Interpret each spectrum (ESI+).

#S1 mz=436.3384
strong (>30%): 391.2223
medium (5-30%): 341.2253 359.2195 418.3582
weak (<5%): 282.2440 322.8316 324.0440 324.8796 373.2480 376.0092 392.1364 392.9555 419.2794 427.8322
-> Ion formula probably C26H46NO4+. Much of the strong signal is not assigned to this ion. tR 5.2 min.

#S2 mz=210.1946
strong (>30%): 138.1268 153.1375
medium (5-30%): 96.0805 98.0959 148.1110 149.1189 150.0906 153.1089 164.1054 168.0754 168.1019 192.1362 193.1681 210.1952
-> Ion formula probably C12H24N3+. tR 5.0 min.
Peaks: 96.0805 = C6H10N+; 98.0959 = C6H12N+; 138.1268 = C9H16N+ (C3H8N2 lost); 149.1189 = C10H15N+•; 153.1375 = C9H17N2+ (C3H7N lost); 193.1681 = C12H21N2+ (NH3 lost); 210.1952 = precursor

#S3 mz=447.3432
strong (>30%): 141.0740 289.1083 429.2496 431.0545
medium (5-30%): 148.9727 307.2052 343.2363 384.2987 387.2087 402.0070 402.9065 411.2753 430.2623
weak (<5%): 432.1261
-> Ion formula probably C28H47O4+. This scan alone may not settle the call. Much of the strong signal is not assigned to this ion. tR 5.6 min.

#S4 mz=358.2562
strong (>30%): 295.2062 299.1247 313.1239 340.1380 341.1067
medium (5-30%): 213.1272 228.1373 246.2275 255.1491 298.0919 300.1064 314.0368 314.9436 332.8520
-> The ion is C19H36NO5+. This scan alone may not settle the call. Much of the strong signal is not assigned to this ion. tR 5.7 min.

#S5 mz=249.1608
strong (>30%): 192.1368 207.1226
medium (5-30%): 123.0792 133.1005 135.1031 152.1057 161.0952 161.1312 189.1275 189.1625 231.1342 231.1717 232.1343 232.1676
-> Losses from the precursor: NH3 to 232.1343. By mass alone: 161.1312 C12H17+, 133.1005 C10H13+. No confident formula. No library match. tR 5.5 min.

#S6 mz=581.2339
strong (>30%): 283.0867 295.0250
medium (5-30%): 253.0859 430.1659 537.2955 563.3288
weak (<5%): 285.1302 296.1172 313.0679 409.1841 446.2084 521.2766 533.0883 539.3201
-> Ion formula probably C33H33N4O6+. This scan alone may not settle the call. tR 6.2 min.
Peaks: 253.0859 = C19H11N+•; 430.1659 = C29H22N2O2+•

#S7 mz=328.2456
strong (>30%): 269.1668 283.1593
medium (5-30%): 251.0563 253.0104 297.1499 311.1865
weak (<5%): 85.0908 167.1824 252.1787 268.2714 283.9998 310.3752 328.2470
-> The ion is C18H34NO4+. This scan alone may not settle the call. Much of the strong signal is not assigned to this ion. tR 6.1 min.

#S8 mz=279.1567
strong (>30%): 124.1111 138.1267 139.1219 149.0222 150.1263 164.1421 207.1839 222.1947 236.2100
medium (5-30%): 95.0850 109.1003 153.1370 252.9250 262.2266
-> Ion formula probably C16H23O4+. tR 6.2 min.

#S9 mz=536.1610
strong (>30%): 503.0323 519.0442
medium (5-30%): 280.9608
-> Reads as siloxane background ion. This scan alone may not settle the call. tR 5.6 min.

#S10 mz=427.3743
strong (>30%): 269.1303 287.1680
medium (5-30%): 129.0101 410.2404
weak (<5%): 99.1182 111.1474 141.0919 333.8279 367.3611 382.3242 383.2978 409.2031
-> The ion is C26H51O4+. This scan alone may not settle the call. Much of the strong signal is not assigned to this ion. tR 6.6 min.

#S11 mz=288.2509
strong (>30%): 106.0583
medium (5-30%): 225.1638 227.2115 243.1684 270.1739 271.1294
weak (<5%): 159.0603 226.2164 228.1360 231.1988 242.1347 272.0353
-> Ion formula probably C16H34NO3+. Much of the strong signal is not assigned to this ion. tR 5.9 min.

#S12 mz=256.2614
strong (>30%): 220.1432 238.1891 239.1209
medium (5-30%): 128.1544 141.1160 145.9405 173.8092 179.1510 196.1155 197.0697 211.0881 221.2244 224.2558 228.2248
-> Ion formula probably C16H34NO+. Much of the strong signal is not assigned to this ion. tR 6.5 min.

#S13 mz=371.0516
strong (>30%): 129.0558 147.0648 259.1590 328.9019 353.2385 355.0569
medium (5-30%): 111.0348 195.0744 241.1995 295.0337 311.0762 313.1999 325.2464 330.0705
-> Reads as metal adduct ion. This scan alone may not settle the call. tR 6.7 min.

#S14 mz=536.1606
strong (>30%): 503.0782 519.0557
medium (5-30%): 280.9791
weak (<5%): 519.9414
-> Reads as siloxane background ion. This scan alone may not settle the call. tR 6.7 min.

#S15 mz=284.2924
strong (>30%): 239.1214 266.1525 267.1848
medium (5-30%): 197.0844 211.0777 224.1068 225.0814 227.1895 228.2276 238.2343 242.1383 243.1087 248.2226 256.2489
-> Ion formula probably C18H38NO+. Much of the strong signal is not assigned to this ion. tR 5.8 min.

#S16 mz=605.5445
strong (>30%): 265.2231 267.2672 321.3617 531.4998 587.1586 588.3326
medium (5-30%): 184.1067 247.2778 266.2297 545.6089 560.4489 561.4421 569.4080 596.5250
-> The ion is C39H73O4+. This scan alone may not settle the call. Much of the strong signal is not assigned to this ion. tR 6.4 min.

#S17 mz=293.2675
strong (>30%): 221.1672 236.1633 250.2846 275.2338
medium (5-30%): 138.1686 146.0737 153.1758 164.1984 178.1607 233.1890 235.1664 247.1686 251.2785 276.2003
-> The ion is C17H33N4+. This scan alone may not settle the call. Much of the strong signal is not assigned to this ion. tR 6.2 min.

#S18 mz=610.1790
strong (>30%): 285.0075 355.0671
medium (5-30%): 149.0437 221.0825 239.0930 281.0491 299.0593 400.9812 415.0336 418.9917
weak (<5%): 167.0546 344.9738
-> Reads as siloxane background ion. tR 4.7 min.

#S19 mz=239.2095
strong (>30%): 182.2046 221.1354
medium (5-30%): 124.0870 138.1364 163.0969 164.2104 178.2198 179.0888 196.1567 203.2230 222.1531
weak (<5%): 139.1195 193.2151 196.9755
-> The ion is C14H27N2O+. This scan alone may not settle the call. Much of the strong signal is not assigned to this ion. tR 6.0 min.

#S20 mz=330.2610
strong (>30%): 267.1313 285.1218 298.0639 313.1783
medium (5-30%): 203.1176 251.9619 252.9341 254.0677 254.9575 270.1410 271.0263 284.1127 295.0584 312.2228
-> Ion formula probably C18H36NO4+. Much of the strong signal is not assigned to this ion. tR 6.4 min.

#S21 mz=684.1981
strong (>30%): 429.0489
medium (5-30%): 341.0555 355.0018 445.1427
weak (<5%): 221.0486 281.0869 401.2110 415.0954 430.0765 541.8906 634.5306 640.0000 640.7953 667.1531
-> Reads as siloxane background ion. This scan alone may not settle the call. tR 4.8 min.

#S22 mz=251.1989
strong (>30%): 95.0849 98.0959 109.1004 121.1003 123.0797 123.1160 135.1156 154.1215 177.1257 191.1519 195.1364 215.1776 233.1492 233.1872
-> Losses from the precursor: 2 H2O to 215.1776, C4H8 to 195.1364. By mass alone: 135.1156 C10H15+, 123.1160 C9H15+, 123.0797 C8H11O+, 121.1003 C9H13+, 109.1004 C8H13+, 95.0849 C7H11+. No confident formula. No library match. tR 5.9 min.

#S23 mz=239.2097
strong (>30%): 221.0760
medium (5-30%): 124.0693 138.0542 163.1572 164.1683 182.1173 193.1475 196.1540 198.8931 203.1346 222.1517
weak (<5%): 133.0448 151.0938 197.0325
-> The ion is C14H27N2O+. This scan alone may not settle the call. Much of the strong signal is not assigned to this ion. tR 5.0 min.

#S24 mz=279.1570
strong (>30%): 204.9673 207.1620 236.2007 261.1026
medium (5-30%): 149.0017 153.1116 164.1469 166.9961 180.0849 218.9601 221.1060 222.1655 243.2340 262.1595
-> Ion formula probably C16H23O4+. This scan alone may not settle the call. Much of the strong signal is not assigned to this ion. tR 5.1 min.

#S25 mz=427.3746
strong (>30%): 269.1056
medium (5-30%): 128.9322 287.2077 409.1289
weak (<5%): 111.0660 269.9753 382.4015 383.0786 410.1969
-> The ion is C26H51O4+. This scan alone may not settle the call. Much of the strong signal is not assigned to this ion. tR 5.3 min.

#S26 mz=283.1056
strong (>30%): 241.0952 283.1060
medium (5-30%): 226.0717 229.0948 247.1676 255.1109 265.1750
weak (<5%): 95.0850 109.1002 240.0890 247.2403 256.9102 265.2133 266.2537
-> Ion formula probably C16H15N2O3+. The call may need more than this one scan. tR 6.7 min.
Peaks: 229.0948 = C13H13N2O2+ (C3H2O lost); 241.0952 = C14H13N2O2+ (C2H2O lost); 255.1109 = C15H15N2O2+ (CO lost); 283.1060 = precursor

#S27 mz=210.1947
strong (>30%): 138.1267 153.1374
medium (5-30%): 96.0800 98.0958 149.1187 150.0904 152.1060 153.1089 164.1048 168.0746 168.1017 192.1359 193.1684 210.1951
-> Ion C12H24N3+, likely [M+H]+ of C12H23N3; structure open. tR 6.1 min.
Peaks: 96.0800 = C6H10N+; 98.0958 = C6H12N+; 138.1267 = C9H16N+ (C3H8N2 lost); 149.1187 = C10H15N+•; 153.1374 = C9H17N2+ (C3H7N lost); 193.1684 = C12H21N2+ (NH3 lost); 210.1951 = precursor

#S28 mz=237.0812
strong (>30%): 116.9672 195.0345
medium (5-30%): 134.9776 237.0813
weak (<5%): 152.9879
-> Probably not a sample metabolite as such: calcium adduct ion, CaC8H21O3S+. tR 6.6 min.

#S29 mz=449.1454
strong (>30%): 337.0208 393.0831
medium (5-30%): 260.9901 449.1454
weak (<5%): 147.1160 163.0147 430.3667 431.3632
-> Losses from the precursor: C4H8 to 393.0831. Tentative formulas, best first: C20H25N4O6S+ (68% of fragment height). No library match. tR 6.0 min.

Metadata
Sample origin: Mus musculus
Method: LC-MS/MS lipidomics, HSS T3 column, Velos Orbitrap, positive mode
Material: lung
Strain: C57BL/6J
Data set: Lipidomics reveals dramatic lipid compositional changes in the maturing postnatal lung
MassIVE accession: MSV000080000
